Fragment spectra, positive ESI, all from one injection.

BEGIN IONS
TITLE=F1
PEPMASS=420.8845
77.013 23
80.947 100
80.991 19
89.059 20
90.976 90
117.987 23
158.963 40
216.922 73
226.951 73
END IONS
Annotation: Reads as inorganic or metal-containing ion. Elutes at 543 s. Energy setting: 35.

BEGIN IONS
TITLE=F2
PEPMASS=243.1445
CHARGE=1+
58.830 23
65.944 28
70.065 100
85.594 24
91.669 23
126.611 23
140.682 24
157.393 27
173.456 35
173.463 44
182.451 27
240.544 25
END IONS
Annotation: The ion is C10H19N4O3+. This scan alone may not settle the call. Some main peaks are unassigned, so the spectrum may be mixed. The spectrum may be mixed. Elutes at 554 s. Energy setting: 35.

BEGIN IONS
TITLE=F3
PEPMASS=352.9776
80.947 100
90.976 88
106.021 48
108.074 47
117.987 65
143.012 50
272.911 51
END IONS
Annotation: Reads as inorganic or metal-containing ion. Elutes at 547 s. Energy setting: 35.

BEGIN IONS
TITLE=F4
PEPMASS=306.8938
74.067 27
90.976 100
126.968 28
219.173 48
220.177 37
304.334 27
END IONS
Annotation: Reads as inorganic or metal-containing ion. This scan alone may not settle the call. Elutes at 545 s. Energy setting: 35.

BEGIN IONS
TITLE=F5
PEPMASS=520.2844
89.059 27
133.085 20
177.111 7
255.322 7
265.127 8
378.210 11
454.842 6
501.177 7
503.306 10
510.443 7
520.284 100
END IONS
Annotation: Not annotated. The spectrum may be mixed. Elutes at 553 s. Energy setting: 35.

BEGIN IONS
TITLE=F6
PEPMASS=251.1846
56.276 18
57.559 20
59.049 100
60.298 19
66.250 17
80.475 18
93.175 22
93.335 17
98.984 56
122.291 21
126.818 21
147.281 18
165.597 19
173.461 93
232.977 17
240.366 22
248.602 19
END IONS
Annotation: Best ion formula, uncertain: C12H27O5+. Some main peaks are unassigned, so the spectrum may be mixed. The spectrum may be mixed. Elutes at 546 s. Energy setting: 35.

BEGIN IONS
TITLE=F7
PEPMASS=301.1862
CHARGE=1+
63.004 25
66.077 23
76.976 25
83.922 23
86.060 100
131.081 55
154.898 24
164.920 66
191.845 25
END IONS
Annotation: The ion is C13H25N4O4+. This scan alone may not settle the call. Some main peaks are unassigned, so the spectrum may be mixed. Elutes at 545 s. Energy setting: 35.

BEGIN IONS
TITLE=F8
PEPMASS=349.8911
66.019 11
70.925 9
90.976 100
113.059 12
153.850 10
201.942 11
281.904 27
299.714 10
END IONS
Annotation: Reads as inorganic or metal-containing ion. Elutes at 544 s. Energy setting: 35.

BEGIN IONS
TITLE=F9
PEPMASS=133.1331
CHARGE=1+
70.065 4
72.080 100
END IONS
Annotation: Ion C6H17N2O+, likely [M+H]+ of C6H16N2O; structure open. Likely class: Organonitrogen compounds. Elutes at 548 s. Energy setting: 35.
Peak formulas, by exact mass: 72.080: C4H10N+ (C2H7NO lost) | 70.065: C4H8N+ (C2H9NO lost)
Chance of each structure for C6H16N2O [M+H]+: 2-(dimethylamino)-N,N-dimethylethanamine oxide, CN(C)CC[N+](C)(C)[O-] (in silico) 0.06 | 2-[2-(dimethylamino)ethoxy]ethanamine, CN(C)CCOCCN 0.05 | not listed 0.89

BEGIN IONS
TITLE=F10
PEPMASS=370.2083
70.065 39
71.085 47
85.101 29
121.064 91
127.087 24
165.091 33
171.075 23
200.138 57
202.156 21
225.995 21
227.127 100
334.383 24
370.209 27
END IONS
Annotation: No confident match or formula. The spectrum may be mixed. Elutes at 550 s. Energy setting: 35.

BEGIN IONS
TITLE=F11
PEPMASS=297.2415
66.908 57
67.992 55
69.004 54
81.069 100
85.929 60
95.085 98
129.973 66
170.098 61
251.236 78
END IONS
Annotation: The ion is C18H33O3+. Some main peaks are unassigned, so the spectrum may be mixed. Elutes at 556 s. Energy setting: 35.

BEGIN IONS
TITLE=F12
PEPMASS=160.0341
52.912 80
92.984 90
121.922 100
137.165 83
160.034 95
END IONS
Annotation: Reads as inorganic or metal-containing ion. Elutes at 549 s. Energy setting: 35.

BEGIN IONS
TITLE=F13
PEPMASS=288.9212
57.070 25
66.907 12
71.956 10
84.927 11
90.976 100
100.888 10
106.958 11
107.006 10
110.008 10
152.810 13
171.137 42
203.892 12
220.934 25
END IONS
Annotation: No confident match or formula. Elutes at 546 s. Energy setting: 35.

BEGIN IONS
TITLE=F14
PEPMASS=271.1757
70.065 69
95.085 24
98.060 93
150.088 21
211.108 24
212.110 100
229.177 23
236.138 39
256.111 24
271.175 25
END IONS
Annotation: Ion C12H23N4O3+, likely [M+H]+ of C12H22N4O3; structure open. Elutes at 550 s. Energy setting: 35.
Peak formulas, by exact mass: 271.175: precursor | 236.138: C12H18N3O2+ (H2O + NH3 lost) | 211.108: C10H15N2O3+ (C2H8N2 lost) | 98.060: C5H8NO+ | 95.085: C7H11+ | 70.065: C4H8N+
Chance of each structure for C12H22N4O3 [M+H]+: NCCCCC(NC(=O)C1CCCN1C=O)C(N)=O (in silico) 0.20 | not listed 0.80

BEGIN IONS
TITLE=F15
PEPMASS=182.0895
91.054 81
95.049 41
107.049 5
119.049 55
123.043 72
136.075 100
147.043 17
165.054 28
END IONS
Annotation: The ion is C6H13N3NaO2+. Another ion of the same compound would help confirm this. Some main peaks are unassigned, so the spectrum may be mixed. The spectrum may be mixed. Elutes at 553 s. Energy setting: 35.

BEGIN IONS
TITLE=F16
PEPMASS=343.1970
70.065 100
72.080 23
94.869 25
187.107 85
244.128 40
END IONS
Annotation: Ion C15H27N4O5+, likely [M+H]+ of C15H26N4O5; structure open. Elutes at 554 s. Energy setting: 35.
Peak formulas, by exact mass: 244.128: C10H18N3O4+ (C5H9NO lost) | 187.107: C8H15N2O3+ | 72.080: C4H10N+ | 70.065: C4H8N+
Chance of each structure for C15H26N4O5 [M+H]+: CC(NC(=O)C1CCCN1C(=O)CNC(=O)C(N)C(C)C)C(=O)O (in silico) 0.13 | CC(NC(=O)C(N)C(C)C)C(=O)N1CCCC1C(=O)NCC(=O)O 0.08 | not listed 0.79

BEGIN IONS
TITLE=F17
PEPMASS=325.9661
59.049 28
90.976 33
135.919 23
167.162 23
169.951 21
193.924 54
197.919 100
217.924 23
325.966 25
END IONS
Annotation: Reads as inorganic or metal-containing ion. Elutes at 555 s. Energy setting: 35.

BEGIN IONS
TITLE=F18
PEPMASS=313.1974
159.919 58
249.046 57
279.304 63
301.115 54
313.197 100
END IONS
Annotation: The ion is C13H25N6O3+. This scan alone may not settle the call. Some main peaks are unassigned, so the spectrum may be mixed. Elutes at 542 s. Energy setting: 35.

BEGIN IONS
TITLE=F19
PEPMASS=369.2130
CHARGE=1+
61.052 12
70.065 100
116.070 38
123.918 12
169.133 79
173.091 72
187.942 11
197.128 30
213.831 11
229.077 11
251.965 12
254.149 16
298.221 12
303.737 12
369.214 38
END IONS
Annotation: Likely Pro-Val-Gly-Pro, CC(C)C(NC(=O)C1CCCN1)C(=O)NCC(=O)N1CCCC1C(=O)O or a close isomer (C17H28N4O5, [M+H]+). Likely class: Polypeptides. Elutes at 555 s. Energy setting: 35.
Peak formulas, by exact mass: 369.214: precursor | 254.149: C12H20N3O3+ | 197.128: C10H17N2O2+ | 173.091: C7H13N2O3+ | 169.133: C9H17N2O+ | 116.070: C5H10NO2+ | 70.065: C4H8N+
Chance of each structure for C17H28N4O5 [M+H]+: Pro-Val-Gly-Pro, CC(C)C(NC(=O)C1CCCN1)C(=O)NCC(=O)N1CCCC1C(=O)O 0.71 | not listed 0.29

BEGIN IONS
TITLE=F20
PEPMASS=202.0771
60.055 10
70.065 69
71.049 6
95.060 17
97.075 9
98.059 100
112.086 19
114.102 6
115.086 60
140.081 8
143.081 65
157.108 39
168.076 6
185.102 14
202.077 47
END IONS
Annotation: No confident match or formula. The spectrum may be mixed. Elutes at 548 s. Energy setting: 35.

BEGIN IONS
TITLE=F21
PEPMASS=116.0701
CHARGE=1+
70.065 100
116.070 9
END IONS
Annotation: Likely Proline, O=C(O)C1CCCN1 (C5H9NO2, [M+H]+). Likely class: Carboxylic acids and derivatives. This scan alone may not settle the call. Elutes at 548 s. Energy setting: 35.
Peak formulas, by exact mass: 116.070: precursor | 70.065: C4H8N+ pyrrolinium (proline/pyrrolidine immonium)
Chance of each structure for C5H9NO2 [M+H]+: Proline, O=C(O)C1CCCN1 0.75 | 2-(prop-1-enylamino)acetic acid, CC=CNCC(=O)O 0.03 | not listed 0.22

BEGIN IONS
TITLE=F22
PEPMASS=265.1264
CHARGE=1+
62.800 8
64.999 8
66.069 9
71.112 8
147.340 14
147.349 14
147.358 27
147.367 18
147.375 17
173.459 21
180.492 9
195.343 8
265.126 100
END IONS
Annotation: The ion is C10H18N4NaO3+. Another ion of the same compound would help confirm this. Some main peaks are unassigned, so the spectrum may be mixed. Elutes at 551 s. Energy setting: 35.

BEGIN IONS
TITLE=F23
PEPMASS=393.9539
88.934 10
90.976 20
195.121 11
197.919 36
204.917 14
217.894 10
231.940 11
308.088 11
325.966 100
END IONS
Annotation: Reads as inorganic or metal-containing ion. Elutes at 555 s. Energy setting: 35.

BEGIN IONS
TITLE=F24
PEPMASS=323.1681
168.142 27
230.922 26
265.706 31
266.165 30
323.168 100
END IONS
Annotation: The ion is C13H24N4NaO4+. Another ion of the same compound would help confirm this. Some main peaks are unassigned, so the spectrum may be mixed. Elutes at 547 s. Energy setting: 35.

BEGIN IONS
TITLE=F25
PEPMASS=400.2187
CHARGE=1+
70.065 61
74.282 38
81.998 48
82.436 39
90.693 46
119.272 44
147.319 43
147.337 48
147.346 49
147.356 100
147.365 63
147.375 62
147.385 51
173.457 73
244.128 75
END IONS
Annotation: The ion is C17H30N5O6+. This scan alone may not settle the call. Some main peaks are unassigned, so the spectrum may be mixed. Elutes at 557 s. Energy setting: 35.

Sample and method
Species: Homo sapiens
MS platform: Obitrap ID-X Tribrid
Time: 872 days post-mortem
Material: tibial bone
Decomposition stage: Skeletonised
Method: HILIC, positive ESI, metabolomics
Clinical group: deceased body donor
Project: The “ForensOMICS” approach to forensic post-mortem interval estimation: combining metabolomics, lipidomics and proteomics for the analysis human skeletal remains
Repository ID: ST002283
